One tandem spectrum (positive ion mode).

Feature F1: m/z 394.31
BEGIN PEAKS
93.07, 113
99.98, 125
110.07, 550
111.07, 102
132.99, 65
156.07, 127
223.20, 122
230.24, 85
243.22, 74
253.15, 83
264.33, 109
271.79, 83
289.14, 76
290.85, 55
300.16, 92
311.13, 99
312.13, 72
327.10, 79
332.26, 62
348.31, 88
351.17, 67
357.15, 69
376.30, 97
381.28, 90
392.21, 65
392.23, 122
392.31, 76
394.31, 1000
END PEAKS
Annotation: [M+H]+ of C22H39N3O3; a weak lead is C16:0 N-Acyl Histidine, CCCCCCCCCCCCCCCC(=O)NC(Cc1cnc[nH]1)C(=O)O or something close to it. Retention 5.6 min.

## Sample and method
Organism or sample type: Homo sapiens
MS platform: maXis
Preparation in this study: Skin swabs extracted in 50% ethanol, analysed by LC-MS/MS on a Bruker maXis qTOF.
Material: facial skin swab
Time: day 7
Study: 3D molecular analysis of skin surface Time Course -man-Face. MS/MS Data
